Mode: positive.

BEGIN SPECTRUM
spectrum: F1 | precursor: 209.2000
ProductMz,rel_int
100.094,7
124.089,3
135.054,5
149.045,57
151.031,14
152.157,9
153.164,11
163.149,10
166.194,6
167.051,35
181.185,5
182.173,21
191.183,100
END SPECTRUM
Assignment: Fragments with one fitting formula: 163.149 C12H19+, 153.164 C11H21+. Retention time: 13.0 min.

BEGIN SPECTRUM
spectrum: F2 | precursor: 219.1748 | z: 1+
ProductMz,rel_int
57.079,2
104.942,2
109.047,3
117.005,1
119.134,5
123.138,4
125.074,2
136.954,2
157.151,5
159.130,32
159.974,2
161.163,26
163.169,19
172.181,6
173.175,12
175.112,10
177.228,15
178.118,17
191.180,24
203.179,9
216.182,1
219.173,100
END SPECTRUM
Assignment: Mass differences fit CO to 191.180. Fragments with one fitting formula: 172.181 C9H22N3+. Retention time: 11.1 min.

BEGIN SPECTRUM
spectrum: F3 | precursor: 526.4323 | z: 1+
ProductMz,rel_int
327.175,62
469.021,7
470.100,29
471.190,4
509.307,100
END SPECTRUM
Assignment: Ion formula C27H60NO8+; adduct and structure open. This scan alone may not settle the call. Some main peaks are unassigned, so the spectrum may be mixed. Retention time: 7.7 min.

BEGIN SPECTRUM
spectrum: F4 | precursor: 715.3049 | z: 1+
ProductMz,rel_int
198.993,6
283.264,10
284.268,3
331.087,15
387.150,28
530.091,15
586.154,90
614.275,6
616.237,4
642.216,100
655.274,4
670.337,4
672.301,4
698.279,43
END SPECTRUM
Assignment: Mass differences fit NH3 to 698.279. Tentative formulas, best first: C32H51N4O10S2+ 0.16. Retention time: 8.7 min.

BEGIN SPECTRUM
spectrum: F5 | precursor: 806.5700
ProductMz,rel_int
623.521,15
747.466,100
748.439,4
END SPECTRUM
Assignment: Best ion formula, uncertain: C46H81NO8P+. Some main peaks are unassigned, so the spectrum may be mixed. Retention time: 19.5 min.

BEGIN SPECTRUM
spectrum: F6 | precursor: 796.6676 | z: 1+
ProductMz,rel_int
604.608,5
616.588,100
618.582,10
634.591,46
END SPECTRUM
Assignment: Tentatively the lipid HexCer 41:1;O3 (C47H91NO9, [M+H-H2O]+). Retention time: 23.6 min.
Peak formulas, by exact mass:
  618.582: C40H76NO3+
  616.588: C37H78NO5+

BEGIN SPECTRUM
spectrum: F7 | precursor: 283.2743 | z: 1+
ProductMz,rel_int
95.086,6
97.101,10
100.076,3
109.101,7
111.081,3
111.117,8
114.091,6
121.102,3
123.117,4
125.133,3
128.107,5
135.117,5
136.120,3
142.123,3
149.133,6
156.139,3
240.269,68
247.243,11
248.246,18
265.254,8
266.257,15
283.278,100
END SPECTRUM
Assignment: Mass differences fit HNCO to 240.269. Fragments with one fitting formula: 128.107 C7H14NO+, 123.117 C9H15+, 114.091 C6H12NO+, 111.117 C8H15+, 109.101 C8H13+, 97.101 C7H13+, 95.086 C7H11+. Tentative formulas, best first: C17H35N2O+ 0.20. Retention time: 9.8 min.

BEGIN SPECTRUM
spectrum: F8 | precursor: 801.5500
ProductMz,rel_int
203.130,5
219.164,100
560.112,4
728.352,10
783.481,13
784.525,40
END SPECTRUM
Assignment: Best ion formula, uncertain: C48H73N4O6+. This scan alone may not settle the call. Some main peaks are unassigned, so the spectrum may be mixed. Retention time: 14.2 min.

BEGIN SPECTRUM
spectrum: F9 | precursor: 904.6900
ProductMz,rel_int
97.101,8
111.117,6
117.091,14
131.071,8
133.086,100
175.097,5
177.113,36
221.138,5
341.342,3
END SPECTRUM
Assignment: Tentatively CCCCCCCCCCCCCCCCCCOCCOCCOCCOCCOCCOCCOCCOCCOCCOCCOCCOCCOCCOCCO or a related isomer (C46H94O15, [M+NH4]+). Retention time: 11.2 min.
Peak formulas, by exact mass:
  221.138: C10H21O5+
  177.113: C8H17O4+
  175.097: C8H15O4+
  133.086: C6H13O3+
  131.071: C6H11O3+
  117.091: C6H13O2+
  111.117: C8H15+
  97.101: C7H13+
Ranked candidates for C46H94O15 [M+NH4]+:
  CCCCCCCCCCCCCCCCCCOCCOCCOCCOCCOCCOCCOCCOCCOCCOCCOCCOCCOCCOCCO (0.60)
  none of these (0.40)

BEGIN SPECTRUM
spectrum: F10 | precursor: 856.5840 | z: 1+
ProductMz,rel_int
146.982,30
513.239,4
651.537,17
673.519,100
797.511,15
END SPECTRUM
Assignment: Tentatively the lipid PC 40:6 (C48H84NO8P, [M+Na]+). Retention time: 20.1 min.
Peak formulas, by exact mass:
  797.511: C45H75NaO8P+
  651.537: C43H71O4+
  146.982: C2H5NaO4P+

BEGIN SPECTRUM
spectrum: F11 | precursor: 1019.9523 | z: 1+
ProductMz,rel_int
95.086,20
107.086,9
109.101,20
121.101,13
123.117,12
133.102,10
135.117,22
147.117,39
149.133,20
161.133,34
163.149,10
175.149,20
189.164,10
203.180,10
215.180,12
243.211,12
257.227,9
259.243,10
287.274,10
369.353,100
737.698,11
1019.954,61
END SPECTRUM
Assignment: Fragments with one fitting formula: 163.149 C12H19+, 161.133 C12H17+, 149.133 C11H17+, 147.117 C11H15+, 135.117 C10H15+, 133.102 C10H13+, 123.117 C9H15+, 121.101 C9H13+, 109.101 C8H13+, 107.086 C8H11+, 95.086 C7H11+. Retention time: 29.0 min.

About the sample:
Organism or sample type: Homo sapiens
MS platform: LTQ Velos ETD
Preparation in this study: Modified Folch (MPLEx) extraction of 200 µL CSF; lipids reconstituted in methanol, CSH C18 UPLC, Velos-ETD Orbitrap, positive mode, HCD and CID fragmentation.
Material: cerebrospinal fluid
Method: lipidomics LC-MS/MS positive mode
Clinical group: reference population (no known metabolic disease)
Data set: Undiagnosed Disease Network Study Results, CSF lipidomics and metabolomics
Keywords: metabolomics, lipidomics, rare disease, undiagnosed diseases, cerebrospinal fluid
